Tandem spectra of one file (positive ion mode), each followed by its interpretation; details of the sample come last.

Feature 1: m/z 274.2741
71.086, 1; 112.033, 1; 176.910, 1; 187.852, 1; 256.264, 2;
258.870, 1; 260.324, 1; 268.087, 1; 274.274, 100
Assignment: Tentative composition C16H36NO2+.

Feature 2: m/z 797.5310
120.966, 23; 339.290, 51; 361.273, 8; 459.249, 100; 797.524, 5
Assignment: Tentative composition C42H79NaO10P+.
Peak formulas, by exact mass: 797.524 precursor; 459.249 C21H41NaO7P+; 339.290 C21H39O3+

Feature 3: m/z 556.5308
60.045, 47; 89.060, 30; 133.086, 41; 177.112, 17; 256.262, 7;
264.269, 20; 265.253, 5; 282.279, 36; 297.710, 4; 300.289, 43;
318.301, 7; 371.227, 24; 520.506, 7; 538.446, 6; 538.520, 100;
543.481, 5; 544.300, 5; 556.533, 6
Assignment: Probably Cer 34:0;O3, C34H69NO4, as [M+H]+. Confidence 0.75.
Peak formulas, by exact mass: 556.533 precursor; 538.520 C34H68NO3+; 318.301 C18H40NO3+; 300.289 C18H38NO2+; 282.279 C18H36NO+; 265.253 C18H33O+; 264.269 C18H34N+; 60.045 C2H6NO+

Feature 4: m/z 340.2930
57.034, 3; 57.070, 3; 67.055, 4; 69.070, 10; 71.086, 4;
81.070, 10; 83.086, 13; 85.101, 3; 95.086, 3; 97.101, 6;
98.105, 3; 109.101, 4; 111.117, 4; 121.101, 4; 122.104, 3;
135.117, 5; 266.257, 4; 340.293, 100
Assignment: Probably MG 18:1, C21H40O4, as [M+H-H2O]+. What was isolated is the M+1 isotope of that ion. Confidence 0.88.

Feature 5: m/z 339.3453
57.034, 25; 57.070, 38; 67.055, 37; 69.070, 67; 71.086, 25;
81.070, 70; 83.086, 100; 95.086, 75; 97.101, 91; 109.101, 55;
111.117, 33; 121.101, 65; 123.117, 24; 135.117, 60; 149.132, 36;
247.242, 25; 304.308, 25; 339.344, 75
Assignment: Tentative composition C22H44NO+. What was isolated is the M+1 isotope of that ion. Confidence 0.84.

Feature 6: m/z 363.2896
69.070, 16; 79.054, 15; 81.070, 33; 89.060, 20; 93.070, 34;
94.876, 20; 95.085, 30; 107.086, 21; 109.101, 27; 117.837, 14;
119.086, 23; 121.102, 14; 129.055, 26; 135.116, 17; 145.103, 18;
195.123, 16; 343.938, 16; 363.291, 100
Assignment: Tentative composition C23H39O3+. Confidence 0.78.
Peak formulas, by exact mass: 363.291 precursor; 135.116 C10H15+; 129.055 C6H9O3+; 121.102 C9H13+; 119.086 C9H11+; 109.101 C8H13+; 107.086 C8H11+; 95.085 C7H11+; 93.070 C7H9+; 81.070 C6H9+; 79.054 C6H7+; 69.070 C5H9+
Possible structures for C23H38O3 [M+H]+ (probability): CCC1(O)CCC2(C)C(CCC3C2CCC2(C)C3CCC23OCCO3)C1: 0.08; C=CC(C)(O)CCC1C(=C)C2OC(C)(C)OC2C2C(C)(C)CCCC12C: 0.04; none of these: 0.88

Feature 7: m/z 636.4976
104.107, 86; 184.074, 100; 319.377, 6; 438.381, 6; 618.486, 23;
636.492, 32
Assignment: A weak lead: LPC 26:0, C34H70NO7P, [M+H]+. Confidence 0.56.
Peak formulas, by exact mass: 636.492 precursor; 618.486 C34H69NO6P+; 184.074 C5H15NO4P+; 104.107 C5H14NO+

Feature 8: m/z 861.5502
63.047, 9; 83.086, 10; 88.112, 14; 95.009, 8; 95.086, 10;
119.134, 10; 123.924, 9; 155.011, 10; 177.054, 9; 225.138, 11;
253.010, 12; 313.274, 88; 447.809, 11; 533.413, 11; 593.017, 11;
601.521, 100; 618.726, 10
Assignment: Tentative composition C45H82O13P+. Another ion of the same compound would help confirm this. Confidence 0.73.
Peak formulas, by exact mass: 601.521 C39H69O4+; 533.413 C33H58O3P+; 313.274 C19H37O3+; 155.011 C3H8O5P+; 95.086 C7H11+; 83.086 C6H11+

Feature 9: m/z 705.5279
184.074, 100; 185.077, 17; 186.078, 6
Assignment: Lipid PC 30:1 (C38H74NO8P, [M+H]+); chains and positions are not fixed. What was isolated is the M+1 isotope of that ion. Confidence 0.91.

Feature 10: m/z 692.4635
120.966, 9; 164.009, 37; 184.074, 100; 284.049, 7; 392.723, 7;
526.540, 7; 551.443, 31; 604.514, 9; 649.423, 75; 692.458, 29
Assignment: The ion is C37H68NNaO7P+. Likely class: Glycerophospholipids. Another ion of the same compound would help confirm this. Confidence 0.97.
Peak formulas, by exact mass: 692.458 precursor; 649.423 C35H63NaO7P+; 551.443 C35H60NaO3+; 164.009 C2H8NNaO4P+

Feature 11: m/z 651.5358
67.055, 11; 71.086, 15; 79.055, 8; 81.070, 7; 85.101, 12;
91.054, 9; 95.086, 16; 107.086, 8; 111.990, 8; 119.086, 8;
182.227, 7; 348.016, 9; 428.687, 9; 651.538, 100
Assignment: Tentative composition C43H71O4+. A better scan would help confirm this. Confidence 0.70.
Peak formulas, by exact mass: 651.538 precursor; 119.086 C9H11+; 107.086 C8H11+; 95.086 C7H11+; 91.054 C7H7+; 85.101 C6H13+; 81.070 C6H9+; 79.055 C6H7+; 71.086 C5H11+; 67.055 C5H7+

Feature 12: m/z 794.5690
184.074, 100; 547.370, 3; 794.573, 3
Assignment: Tentative composition C45H81NO8P+. Confidence 0.80.
Peak formulas, by exact mass: 794.573 precursor; 184.074 C5H15NO4P+

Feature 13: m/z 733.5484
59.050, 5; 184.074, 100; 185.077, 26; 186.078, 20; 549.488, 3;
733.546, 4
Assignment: Candidate ion formulas, none certain: C39H78N2O8P+ (score 0.13, explains 85%). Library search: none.

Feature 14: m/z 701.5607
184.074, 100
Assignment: Lipid SM 34:2;O2 (C39H77N2O6P, [M+H]+); chains and positions are not fixed. Confidence 0.99.
Peak formulas, by exact mass: 184.074 C5H15NO4P+

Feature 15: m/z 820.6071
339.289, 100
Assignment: C44H87NO10P+; most likely C44H83O10P as [M+NH4]+. No structure assigned. Confidence 0.80.
Peak formulas, by exact mass: 339.289 C21H39O3+

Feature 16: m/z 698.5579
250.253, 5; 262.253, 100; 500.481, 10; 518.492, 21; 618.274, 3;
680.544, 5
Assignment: A weak lead: HexCer 34:2;O2, C40H75NO8, [M+H]+. Confidence 0.62.
Peak formulas, by exact mass: 680.544 C40H74NO7+; 518.492 C34H64NO2+; 262.253 C18H32N+; 250.253 C17H32N+

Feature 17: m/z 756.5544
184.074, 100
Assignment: C42H79NO8P+; most likely C42H78NO8P as [M+H]+. No structure assigned. Confidence 0.95.
Peak formulas, by exact mass: 184.074 C5H15NO4P+

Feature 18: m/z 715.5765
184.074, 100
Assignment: Probably SM 35:2;O2, C40H79N2O6P, as [M+H]+. Confidence 0.81.
Peak formulas, by exact mass: 184.074 C5H15NO4P+

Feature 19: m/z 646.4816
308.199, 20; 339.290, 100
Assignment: Tentative composition C35H69NO7P+. Confidence 0.79.
Peak formulas, by exact mass: 339.290 C21H39O3+; 308.199 C14H31NO4P+

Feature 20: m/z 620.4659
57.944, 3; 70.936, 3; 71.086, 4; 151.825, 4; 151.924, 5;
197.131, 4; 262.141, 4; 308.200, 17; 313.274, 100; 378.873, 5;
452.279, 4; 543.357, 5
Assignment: A weak lead: PE O-28:1, C33H66NO7P, [M+H]+. Confidence 0.50.
Peak formulas, by exact mass: 452.279 C21H43NO7P+; 313.274 C19H37O3+; 197.131 C8H22O3P+

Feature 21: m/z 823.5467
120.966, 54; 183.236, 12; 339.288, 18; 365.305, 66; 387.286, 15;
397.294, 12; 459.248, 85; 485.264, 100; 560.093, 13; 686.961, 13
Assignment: Tentative composition C44H81NaO10P+.
Peak formulas, by exact mass: 485.264 C23H43NaO7P+; 459.248 C21H41NaO7P+; 365.305 C23H41O3+

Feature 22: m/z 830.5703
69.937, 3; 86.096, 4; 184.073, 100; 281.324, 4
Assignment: Tentative composition C48H81NO8P+. Confidence 0.87.
Peak formulas, by exact mass: 184.073 C5H15NO4P+

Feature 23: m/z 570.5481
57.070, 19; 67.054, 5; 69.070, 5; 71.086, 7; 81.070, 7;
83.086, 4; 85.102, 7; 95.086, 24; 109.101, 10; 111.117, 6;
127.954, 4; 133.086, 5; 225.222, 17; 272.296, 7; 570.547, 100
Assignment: Candidate ion formulas, none certain: C35H72NO4+ (score 0.85, explains 95%). If C35H72NO4+: assigned ions: 272.296 C17H38NO+, 225.222 C15H29O+, 111.117 C8H15+, 109.101 C8H13+, 95.086 C7H11+, 85.102 C6H13+, 83.086 C6H11+, 81.070 C6H9+, 71.086 C5H11+, 69.070 C5H9+, 67.054 C5H7+, 57.070 C4H9+. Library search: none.

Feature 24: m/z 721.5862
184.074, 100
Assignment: Tentative composition C39H82N2O7P+. Confidence 0.81.
Peak formulas, by exact mass: 184.074 C5H15NO4P+

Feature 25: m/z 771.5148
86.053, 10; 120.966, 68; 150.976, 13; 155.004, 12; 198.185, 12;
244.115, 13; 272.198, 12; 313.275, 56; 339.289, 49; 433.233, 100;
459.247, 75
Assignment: Tentative composition C40H77NaO10P+.
Peak formulas, by exact mass: 459.247 C21H41NaO7P+; 433.233 C19H39NaO7P+; 313.275 C19H37O3+; 150.976 CH5NaO5P+

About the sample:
Organism or sample type: Homo sapiens
MS platform: Thermo Q Exactive Orbitrap
Material: LNCaP AI cells
Method: positive polarity, reversed-phase C18
Strain: LNCaP AI
Extract: butanol-methanol (1:1)
Run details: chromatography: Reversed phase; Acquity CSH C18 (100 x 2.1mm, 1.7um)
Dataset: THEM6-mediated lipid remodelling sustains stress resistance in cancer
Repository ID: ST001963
